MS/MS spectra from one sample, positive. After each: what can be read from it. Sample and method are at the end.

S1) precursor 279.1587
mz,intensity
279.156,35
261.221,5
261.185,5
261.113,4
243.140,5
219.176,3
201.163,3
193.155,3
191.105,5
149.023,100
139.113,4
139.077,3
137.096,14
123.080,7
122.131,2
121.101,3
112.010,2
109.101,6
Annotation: Likely formula C16H22O4 ([M+H]+, ion C16H23O4+). Likely class: Benzene and substituted derivatives. Retention time: 15.7 min.
Ranked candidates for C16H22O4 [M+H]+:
- Dibutyl phthalate, CCCCOC(=O)c1ccccc1C(=O)OCCCC 0.09
- Octyl hydrogen phthalate, CCCCCCCCOC(=O)c1ccccc1C(=O)O 0.04
- Diisobutyl phthalate, CC(C)COC(=O)c1ccccc1C(=O)OCC(C)C 0.04
- other 0.83
Annotated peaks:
- 109.101 = C8H13+
- 123.080 = C8H11O+
- 137.096 = C9H13O+
- 149.023 = C8H5O3+
- 279.156 = C16H23O4+ precursor

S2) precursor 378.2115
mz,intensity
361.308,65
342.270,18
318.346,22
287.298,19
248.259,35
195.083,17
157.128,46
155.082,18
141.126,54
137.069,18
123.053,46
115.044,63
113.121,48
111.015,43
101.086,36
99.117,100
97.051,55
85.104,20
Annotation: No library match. No confident formula. Fragments with one fitting formula: 155.082 C7H11N2O2+, 99.117 C7H15+, 97.051 C3H5N4+. Retention time: 15.0 min.

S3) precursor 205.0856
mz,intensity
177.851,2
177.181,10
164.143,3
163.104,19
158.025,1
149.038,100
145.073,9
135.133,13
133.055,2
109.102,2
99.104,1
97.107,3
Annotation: Best ion formula, uncertain: C12H13O3+. Retention time: 15.6 min.

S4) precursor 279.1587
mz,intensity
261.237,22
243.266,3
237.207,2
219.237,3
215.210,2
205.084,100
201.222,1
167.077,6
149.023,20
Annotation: Likely formula C16H22O4 ([M+H]+, ion C16H23O4+). Much of the strong signal is not assigned to this ion. Retention time: 15.7 min.

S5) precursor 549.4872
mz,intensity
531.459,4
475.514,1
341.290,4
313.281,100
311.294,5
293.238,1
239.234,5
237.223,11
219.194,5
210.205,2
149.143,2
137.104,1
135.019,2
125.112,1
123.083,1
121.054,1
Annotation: Composition C35H65O4+; not identified further. This scan alone may not settle the call. Much of the strong signal is not assigned to this ion. Retention time: 15.3 min.

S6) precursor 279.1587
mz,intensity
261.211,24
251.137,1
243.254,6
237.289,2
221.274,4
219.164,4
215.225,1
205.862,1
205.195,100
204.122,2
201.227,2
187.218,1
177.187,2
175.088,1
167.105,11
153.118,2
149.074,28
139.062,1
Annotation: Composition C16H23O4+; not identified further. This scan alone may not settle the call. Much of the strong signal is not assigned to this ion. Retention time: 15.1 min.

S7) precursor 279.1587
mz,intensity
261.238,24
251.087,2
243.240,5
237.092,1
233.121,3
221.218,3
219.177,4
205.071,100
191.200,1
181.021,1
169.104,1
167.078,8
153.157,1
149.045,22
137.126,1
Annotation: Composition C16H23O4+; not identified further. This scan alone may not settle the call. Much of the strong signal is not assigned to this ion. Retention time: 14.9 min.

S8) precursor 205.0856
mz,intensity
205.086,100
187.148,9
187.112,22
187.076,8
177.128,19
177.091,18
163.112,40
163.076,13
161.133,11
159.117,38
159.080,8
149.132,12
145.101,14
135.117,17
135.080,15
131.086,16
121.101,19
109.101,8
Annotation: Best ion formula, uncertain: C12H13O3+. This scan alone may not settle the call. Retention time: 15.1 min.

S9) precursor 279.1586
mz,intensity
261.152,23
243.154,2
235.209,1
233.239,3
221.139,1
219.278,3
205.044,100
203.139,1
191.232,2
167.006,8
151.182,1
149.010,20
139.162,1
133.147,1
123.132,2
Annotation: Composition C16H23O4+; not identified further. This scan alone may not settle the call. Much of the strong signal is not assigned to this ion. Retention time: 15.5 min.

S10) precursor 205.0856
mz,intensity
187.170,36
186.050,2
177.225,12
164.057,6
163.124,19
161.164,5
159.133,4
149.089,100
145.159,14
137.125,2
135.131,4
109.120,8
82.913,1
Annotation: Best ion formula, uncertain: C12H13O3+. This scan alone may not settle the call. Much of the strong signal is not assigned to this ion. Retention time: 15.1 min.

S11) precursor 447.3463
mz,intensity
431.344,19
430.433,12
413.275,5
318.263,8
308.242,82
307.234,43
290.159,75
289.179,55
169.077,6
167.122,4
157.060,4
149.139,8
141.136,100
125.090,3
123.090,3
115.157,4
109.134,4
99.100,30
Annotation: Best ion formula, uncertain: C28H47O4+. Much of the strong signal is not assigned to this ion. Retention time: 15.3 min.

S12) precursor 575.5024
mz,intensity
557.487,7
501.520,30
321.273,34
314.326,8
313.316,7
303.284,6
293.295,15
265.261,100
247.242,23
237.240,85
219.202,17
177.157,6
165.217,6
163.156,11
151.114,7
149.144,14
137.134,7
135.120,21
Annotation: Best ion formula, uncertain: C37H67O4+. Much of the strong signal is not assigned to this ion. Retention time: 15.0 min.

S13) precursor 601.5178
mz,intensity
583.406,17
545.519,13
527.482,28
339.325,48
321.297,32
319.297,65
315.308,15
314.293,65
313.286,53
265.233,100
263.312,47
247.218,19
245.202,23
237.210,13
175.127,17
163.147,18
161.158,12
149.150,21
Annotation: Best ion formula, uncertain: C39H69O4+. Retention time: 15.6 min.

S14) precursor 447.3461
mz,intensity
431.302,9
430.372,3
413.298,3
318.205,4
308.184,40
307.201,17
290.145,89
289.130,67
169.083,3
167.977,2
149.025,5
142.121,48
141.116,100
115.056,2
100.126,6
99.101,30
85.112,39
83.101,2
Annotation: Best ion formula, uncertain: C28H47O4+. This scan alone may not settle the call. Much of the strong signal is not assigned to this ion. Retention time: 15.7 min.

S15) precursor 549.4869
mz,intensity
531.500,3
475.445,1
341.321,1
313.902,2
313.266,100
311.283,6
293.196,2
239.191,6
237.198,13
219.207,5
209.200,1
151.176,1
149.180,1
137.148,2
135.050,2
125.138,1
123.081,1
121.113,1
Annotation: Composition C35H65O4+; not identified further. This scan alone may not settle the call. Much of the strong signal is not assigned to this ion. Retention time: 15.2 min.

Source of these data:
Sample origin: Homo sapiens
Instrument: LTQ Orbitrap Velos
Study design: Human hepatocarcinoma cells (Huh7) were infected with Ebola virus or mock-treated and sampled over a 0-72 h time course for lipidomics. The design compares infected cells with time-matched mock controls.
Material: hepatocarcinoma cell line cells
Extract: chloroform/methanol lipid phase (MPLEx)
Method: lipidomics LC-MS/MS positive mode, LTQ Orbitrap Velos
Treatment: mock infection (no virus)
Time: 72 h
Title: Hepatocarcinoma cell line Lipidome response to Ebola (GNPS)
